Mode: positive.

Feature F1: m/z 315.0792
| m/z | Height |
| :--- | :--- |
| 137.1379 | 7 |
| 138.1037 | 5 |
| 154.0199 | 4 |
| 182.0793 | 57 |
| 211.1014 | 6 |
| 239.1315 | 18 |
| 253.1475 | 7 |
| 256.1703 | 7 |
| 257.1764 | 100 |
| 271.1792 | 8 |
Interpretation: Best ion formula, uncertain: C10H16N2NaO8+. A better scan would help confirm this. Much of the strong signal is not assigned to this ion. It comes off at 2.9 min.

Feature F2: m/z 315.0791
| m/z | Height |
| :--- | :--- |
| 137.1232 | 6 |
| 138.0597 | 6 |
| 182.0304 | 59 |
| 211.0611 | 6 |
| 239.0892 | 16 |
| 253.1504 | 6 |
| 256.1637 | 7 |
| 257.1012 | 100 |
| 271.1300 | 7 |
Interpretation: Best ion formula, uncertain: C10H16N2NaO8+. A better scan would help confirm this. Much of the strong signal is not assigned to this ion. It comes off at 2.9 min.

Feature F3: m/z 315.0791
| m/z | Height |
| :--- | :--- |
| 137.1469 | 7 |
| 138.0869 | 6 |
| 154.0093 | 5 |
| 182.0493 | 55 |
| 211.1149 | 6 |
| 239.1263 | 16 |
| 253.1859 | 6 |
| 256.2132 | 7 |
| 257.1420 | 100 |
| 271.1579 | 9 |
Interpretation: Ion formula C10H16N2NaO8+; adduct and structure open. A better scan would help confirm this. Much of the strong signal is not assigned to this ion. It comes off at 2.9 min.

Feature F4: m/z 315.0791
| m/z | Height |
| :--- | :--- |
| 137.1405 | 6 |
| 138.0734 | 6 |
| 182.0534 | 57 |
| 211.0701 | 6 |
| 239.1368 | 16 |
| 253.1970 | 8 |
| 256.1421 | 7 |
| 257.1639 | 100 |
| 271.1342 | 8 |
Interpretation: Best ion formula, uncertain: C10H16N2NaO8+. A better scan would help confirm this. Much of the strong signal is not assigned to this ion. It comes off at 2.9 min.

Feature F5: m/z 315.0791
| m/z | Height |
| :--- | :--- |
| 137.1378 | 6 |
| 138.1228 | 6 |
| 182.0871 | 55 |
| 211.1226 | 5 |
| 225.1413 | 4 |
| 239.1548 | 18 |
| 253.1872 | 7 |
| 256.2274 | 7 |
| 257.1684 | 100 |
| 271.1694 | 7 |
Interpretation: Best ion formula, uncertain: C10H16N2NaO8+. A better scan would help confirm this. Much of the strong signal is not assigned to this ion. It comes off at 2.9 min.

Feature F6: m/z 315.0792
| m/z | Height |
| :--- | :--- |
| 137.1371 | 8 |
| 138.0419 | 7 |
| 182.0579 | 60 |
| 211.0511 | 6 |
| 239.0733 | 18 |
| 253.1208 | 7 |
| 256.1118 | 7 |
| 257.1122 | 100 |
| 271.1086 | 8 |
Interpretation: Best ion formula, uncertain: C10H16N2NaO8+. A better scan would help confirm this. Much of the strong signal is not assigned to this ion. It comes off at 3.0 min.

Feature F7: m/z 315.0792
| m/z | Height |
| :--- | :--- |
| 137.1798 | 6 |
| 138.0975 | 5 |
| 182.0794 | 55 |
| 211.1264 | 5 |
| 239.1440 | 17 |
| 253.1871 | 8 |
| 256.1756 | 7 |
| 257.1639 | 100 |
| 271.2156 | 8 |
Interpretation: Best ion formula, uncertain: C10H16N2NaO8+. A better scan would help confirm this. Much of the strong signal is not assigned to this ion. It comes off at 3.0 min.

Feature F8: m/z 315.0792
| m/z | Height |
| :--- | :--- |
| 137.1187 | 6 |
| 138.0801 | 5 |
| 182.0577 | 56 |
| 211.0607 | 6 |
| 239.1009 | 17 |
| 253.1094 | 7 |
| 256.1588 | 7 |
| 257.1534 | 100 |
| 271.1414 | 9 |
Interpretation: Best ion formula, uncertain: C10H16N2NaO8+. A better scan would help confirm this. Much of the strong signal is not assigned to this ion. It comes off at 3.0 min.

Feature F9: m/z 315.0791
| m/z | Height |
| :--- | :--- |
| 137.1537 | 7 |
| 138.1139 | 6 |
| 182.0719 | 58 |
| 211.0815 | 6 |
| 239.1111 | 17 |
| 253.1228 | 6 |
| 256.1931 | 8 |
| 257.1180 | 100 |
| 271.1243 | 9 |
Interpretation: Best ion formula, uncertain: C10H16N2NaO8+. A better scan would help confirm this. Much of the strong signal is not assigned to this ion. It comes off at 3.0 min.

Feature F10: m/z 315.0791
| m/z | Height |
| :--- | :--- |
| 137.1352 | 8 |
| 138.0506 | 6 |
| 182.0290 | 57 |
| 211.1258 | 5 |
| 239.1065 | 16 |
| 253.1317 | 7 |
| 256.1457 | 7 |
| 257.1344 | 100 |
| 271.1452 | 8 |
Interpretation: Best ion formula, uncertain: C10H16N2NaO8+. A better scan would help confirm this. Much of the strong signal is not assigned to this ion. It comes off at 3.0 min.

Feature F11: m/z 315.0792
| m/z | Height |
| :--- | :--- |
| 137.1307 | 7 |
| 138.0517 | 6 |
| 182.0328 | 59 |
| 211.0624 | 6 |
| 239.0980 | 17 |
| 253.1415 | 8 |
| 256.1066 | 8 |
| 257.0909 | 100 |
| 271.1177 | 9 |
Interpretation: Best ion formula, uncertain: C10H16N2NaO8+. A better scan would help confirm this. Much of the strong signal is not assigned to this ion. It comes off at 3.1 min.

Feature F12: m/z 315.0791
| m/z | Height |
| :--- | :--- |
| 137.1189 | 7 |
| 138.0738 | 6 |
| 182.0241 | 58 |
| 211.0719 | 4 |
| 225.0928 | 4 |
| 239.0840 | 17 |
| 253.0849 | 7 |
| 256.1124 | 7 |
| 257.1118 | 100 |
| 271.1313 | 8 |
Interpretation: Best ion formula, uncertain: C10H16N2NaO8+. A better scan would help confirm this. Much of the strong signal is not assigned to this ion. It comes off at 3.1 min.

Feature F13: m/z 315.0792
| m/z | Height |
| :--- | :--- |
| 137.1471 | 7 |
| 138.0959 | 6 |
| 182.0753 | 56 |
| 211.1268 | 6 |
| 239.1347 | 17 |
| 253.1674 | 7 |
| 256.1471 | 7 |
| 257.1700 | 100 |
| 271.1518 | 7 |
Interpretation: Best ion formula, uncertain: C10H16N2NaO8+. A better scan would help confirm this. Much of the strong signal is not assigned to this ion. It comes off at 3.1 min.

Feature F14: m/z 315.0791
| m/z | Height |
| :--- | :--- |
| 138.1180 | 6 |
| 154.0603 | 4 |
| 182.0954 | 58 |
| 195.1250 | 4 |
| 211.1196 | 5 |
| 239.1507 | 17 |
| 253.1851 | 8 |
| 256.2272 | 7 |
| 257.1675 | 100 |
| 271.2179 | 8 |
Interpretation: Best ion formula, uncertain: C10H16N2NaO8+. A better scan would help confirm this. Much of the strong signal is not assigned to this ion. It comes off at 3.1 min.

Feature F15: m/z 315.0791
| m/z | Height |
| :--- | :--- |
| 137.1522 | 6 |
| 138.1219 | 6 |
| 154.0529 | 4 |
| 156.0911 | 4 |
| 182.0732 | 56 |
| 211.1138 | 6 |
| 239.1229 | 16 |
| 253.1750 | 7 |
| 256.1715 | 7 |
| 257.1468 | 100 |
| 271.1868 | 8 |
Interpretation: Best ion formula, uncertain: C10H16N2NaO8+. A better scan would help confirm this. Much of the strong signal is not assigned to this ion. It comes off at 3.1 min.

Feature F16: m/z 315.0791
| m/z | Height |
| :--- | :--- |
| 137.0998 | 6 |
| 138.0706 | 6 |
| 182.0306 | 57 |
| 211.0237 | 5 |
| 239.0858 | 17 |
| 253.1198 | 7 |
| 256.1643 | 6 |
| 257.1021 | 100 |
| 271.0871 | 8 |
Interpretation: Best ion formula, uncertain: C10H16N2NaO8+. A better scan would help confirm this. Much of the strong signal is not assigned to this ion. It comes off at 3.1 min.

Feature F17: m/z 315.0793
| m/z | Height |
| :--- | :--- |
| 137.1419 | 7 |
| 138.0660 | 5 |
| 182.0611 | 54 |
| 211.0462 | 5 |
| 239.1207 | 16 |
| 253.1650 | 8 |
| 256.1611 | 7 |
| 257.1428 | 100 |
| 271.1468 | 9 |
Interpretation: Best ion formula, uncertain: C10H16N2NaO8+. A better scan would help confirm this. Much of the strong signal is not assigned to this ion. It comes off at 3.2 min.

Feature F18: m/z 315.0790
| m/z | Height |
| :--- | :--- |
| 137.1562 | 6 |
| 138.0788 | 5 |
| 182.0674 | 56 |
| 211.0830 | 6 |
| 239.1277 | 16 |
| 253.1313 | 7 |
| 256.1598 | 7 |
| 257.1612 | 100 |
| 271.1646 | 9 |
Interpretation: Best ion formula, uncertain: C10H16N2NaO8+. A better scan would help confirm this. Much of the strong signal is not assigned to this ion. It comes off at 3.2 min.

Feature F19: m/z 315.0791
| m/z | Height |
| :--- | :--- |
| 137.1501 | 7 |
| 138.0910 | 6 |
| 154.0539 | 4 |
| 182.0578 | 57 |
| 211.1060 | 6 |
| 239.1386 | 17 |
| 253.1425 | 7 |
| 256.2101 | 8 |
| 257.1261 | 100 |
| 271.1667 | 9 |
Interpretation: Best ion formula, uncertain: C10H16N2NaO8+. A better scan would help confirm this. Much of the strong signal is not assigned to this ion. It comes off at 3.2 min.

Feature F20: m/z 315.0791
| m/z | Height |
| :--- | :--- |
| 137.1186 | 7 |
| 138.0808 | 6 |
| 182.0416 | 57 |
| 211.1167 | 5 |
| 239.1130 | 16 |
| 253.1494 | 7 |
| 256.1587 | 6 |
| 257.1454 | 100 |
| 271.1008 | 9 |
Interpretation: Ion formula C10H16N2NaO8+; adduct and structure open. A better scan would help confirm this. Much of the strong signal is not assigned to this ion. It comes off at 3.2 min.

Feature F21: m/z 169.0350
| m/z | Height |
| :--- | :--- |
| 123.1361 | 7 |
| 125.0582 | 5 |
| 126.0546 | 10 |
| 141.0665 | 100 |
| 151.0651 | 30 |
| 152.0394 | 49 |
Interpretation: Best ion formula, uncertain: C5H5N4O3+. A better scan would help confirm this. Much of the strong signal is not assigned to this ion. It comes off at 3.2 min.

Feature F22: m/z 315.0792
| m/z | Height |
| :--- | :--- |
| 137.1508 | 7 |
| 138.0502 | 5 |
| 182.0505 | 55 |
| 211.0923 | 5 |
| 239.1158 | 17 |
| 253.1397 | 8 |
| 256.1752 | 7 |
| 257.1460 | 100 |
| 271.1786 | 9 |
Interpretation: Ion formula C10H16N2NaO8+; adduct and structure open. A better scan would help confirm this. Much of the strong signal is not assigned to this ion. It comes off at 3.2 min.

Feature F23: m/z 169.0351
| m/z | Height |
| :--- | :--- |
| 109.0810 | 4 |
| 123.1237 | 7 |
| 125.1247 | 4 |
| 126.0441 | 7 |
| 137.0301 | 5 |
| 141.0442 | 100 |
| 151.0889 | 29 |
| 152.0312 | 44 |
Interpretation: Ion formula C5H5N4O3+; adduct and structure open. A better scan would help confirm this. Much of the strong signal is not assigned to this ion. It comes off at 3.2 min.

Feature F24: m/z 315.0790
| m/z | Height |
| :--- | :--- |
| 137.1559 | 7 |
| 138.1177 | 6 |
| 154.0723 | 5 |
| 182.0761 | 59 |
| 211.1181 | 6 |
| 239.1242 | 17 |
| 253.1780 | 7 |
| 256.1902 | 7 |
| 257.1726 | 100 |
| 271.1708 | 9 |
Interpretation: Best ion formula, uncertain: C10H16N2NaO8+. A better scan would help confirm this. Much of the strong signal is not assigned to this ion. It comes off at 3.2 min.

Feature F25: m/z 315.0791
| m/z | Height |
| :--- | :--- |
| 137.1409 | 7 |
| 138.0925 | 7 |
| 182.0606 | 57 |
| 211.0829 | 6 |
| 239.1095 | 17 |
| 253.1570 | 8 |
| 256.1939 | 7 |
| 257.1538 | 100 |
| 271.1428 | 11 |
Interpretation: Ion formula C10H16N2NaO8+; adduct and structure open. A better scan would help confirm this. Much of the strong signal is not assigned to this ion. It comes off at 3.2 min.

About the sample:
Sample origin: Homo sapiens
Mass spectrometer: LTQ Orbitrap Velos (Thermo Scientific)
This injection: material: maternal plasma
Title: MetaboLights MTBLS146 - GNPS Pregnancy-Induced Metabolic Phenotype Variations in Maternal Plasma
